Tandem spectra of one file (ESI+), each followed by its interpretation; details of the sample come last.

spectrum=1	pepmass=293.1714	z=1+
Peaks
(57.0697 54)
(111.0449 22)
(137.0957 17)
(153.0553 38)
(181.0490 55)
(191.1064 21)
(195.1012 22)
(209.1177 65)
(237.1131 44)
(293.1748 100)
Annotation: Ion formula probably C17H25O4+. A better scan would help confirm this. tR 645 s.
Fragment ions: m/z 57.0697 C4H9+; m/z 111.0449 C6H7O2+; m/z 137.0957 C9H13O+; m/z 153.0553 C8H9O3+; m/z 181.0490 C9H9O4+; m/z 191.1064 C12H15O2+; m/z 195.1012 C11H15O3+; m/z 209.1177 C12H17O3+; m/z 293.1748 precursor

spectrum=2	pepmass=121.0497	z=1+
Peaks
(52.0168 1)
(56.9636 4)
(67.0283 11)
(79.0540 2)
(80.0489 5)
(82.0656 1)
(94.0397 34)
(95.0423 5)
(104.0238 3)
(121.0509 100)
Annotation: Likely Purine, c1ncc2nc[nH]c2n1 (C5H4N4, [M+H]+). tR 660 s.
Fragment ions: m/z 67.0283 C3H3N2+; m/z 94.0397 C4H4N3+; m/z 121.0509 precursor
Possible structures for C5H4N4 [M+H]+ (probability): Purine, c1ncc2nc[nH]c2n1 (0.70); 2,4,7,8-tetrazabicyclo[4.2.1]nona-1(8),2,4,6(9)-tetraene, C1=NC=Nc2cc1[nH]n2 (0.03); none of these (0.27)

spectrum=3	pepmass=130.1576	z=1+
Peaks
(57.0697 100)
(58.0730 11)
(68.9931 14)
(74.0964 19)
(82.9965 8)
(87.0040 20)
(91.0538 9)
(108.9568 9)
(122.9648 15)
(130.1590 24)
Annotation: Ion formula probably C8H20N+. tR 655 s.
Fragment ions: m/z 57.0697 C4H9+; m/z 74.0964 C4H12N+; m/z 130.1590 precursor

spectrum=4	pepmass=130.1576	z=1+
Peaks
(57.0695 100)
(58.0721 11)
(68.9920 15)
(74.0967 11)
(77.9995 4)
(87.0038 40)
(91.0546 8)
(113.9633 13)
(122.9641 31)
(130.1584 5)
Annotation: Ion formula probably C8H20N+. tR 662 s.
Fragment ions: m/z 57.0695 C4H9+; m/z 74.0967 C4H12N+; m/z 130.1584 precursor

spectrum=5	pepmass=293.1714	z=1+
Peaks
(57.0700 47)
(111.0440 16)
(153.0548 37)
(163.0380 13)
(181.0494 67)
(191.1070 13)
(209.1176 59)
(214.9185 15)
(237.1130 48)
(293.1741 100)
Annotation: Ion formula probably C17H25O4+. A better scan would help confirm this. tR 653 s.
Fragment ions: m/z 57.0700 C4H9+; m/z 111.0440 C6H7O2+; m/z 153.0548 C8H9O3+; m/z 163.0380 C9H7O3+; m/z 181.0494 C9H9O4+; m/z 191.1070 C12H15O2+; m/z 209.1176 C12H17O3+; m/z 293.1741 precursor

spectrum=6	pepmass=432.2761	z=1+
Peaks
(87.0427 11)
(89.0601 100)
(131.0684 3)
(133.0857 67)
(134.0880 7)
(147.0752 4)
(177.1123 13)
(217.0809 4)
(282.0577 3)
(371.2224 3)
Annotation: Fragments with one fitting formula: 133.0857 C6H13O3+, 89.0601 C4H9O2+. Often a marker: 133.0857 (polyethylene glycol unit), 89.0601 (polyethylene glycol unit); isomers are possible. tR 660 s.

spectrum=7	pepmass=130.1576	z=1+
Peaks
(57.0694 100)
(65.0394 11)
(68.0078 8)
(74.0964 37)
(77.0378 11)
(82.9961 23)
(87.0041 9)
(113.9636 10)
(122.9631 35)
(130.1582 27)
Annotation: Ion formula probably C8H20N+. tR 660 s.
Fragment ions: m/z 57.0694 C4H9+; m/z 74.0964 C4H12N+; m/z 130.1582 precursor

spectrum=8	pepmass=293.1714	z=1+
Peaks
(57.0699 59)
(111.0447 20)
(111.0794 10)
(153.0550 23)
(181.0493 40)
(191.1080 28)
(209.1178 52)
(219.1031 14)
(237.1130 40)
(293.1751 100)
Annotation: Ion formula probably C17H25O4+. A better scan would help confirm this. tR 650 s.
Fragment ions: m/z 57.0699 C4H9+; m/z 111.0447 C6H7O2+; m/z 153.0550 C8H9O3+; m/z 181.0493 C9H9O4+; m/z 209.1178 C12H17O3+; m/z 293.1751 precursor

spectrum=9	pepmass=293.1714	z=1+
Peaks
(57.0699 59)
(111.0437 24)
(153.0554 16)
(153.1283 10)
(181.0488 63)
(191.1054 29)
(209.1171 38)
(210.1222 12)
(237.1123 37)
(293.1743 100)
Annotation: Ion formula probably C17H25O4+. A better scan would help confirm this. tR 655 s.
Fragment ions: m/z 57.0699 C4H9+; m/z 111.0437 C6H7O2+; m/z 153.0554 C8H9O3+; m/z 153.1283 C10H17O+; m/z 181.0488 C9H9O4+; m/z 209.1171 C12H17O3+; m/z 237.1123 C13H17O4+; m/z 293.1743 precursor

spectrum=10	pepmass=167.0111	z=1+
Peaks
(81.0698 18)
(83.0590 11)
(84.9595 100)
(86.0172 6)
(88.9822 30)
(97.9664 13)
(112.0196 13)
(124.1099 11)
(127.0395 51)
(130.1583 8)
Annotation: No confident match or formula. tR 663 s.

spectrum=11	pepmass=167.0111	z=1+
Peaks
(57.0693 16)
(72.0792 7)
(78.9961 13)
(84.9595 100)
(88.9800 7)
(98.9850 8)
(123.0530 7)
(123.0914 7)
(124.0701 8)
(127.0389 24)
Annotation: Likely inorganic or metal-containing ion. A better scan would help confirm this. tR 637 s.

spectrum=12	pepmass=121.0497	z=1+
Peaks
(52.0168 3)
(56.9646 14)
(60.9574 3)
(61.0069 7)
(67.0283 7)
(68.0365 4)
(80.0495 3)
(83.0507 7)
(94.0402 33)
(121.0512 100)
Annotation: Tentatively Purine, c1ncc2nc[nH]c2n1 (C5H4N4, [M+H]+). tR 658 s.
Fragment ions: m/z 67.0283 C3H3N2+; m/z 94.0402 C4H4N3+; m/z 121.0512 precursor
Possible structures for C5H4N4 [M+H]+ (probability): Purine, c1ncc2nc[nH]c2n1 (0.68); 2,4,7,8-tetrazabicyclo[4.2.1]nona-1(8),2,4,6(9)-tetraene, C1=NC=Nc2cc1[nH]n2 (0.03); none of these (0.29)

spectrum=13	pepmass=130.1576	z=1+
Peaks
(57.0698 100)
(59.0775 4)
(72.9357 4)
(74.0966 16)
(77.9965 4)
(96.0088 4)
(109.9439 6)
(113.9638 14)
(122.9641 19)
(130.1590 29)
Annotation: Ion formula probably C8H20N+. tR 657 s.
Fragment ions: m/z 57.0698 C4H9+; m/z 74.0966 C4H12N+; m/z 130.1590 precursor

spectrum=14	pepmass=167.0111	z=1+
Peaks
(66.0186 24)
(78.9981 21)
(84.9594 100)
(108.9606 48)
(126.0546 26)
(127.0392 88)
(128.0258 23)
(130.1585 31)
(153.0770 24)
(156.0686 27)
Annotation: Not annotated. tR 640 s.

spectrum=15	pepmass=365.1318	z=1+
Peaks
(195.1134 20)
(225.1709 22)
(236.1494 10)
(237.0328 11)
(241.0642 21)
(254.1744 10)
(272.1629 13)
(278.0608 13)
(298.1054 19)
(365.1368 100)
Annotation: Ion formula probably C20H22NaO5+. A better scan would help confirm this. tR 663 s.

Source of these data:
Sample origin: Streptomyces sp.
Material: culture broth
Medium: GYM
Strain: CBMAI 2043
Data set: Endophytic Streptomyces sp. CBMAI 2043
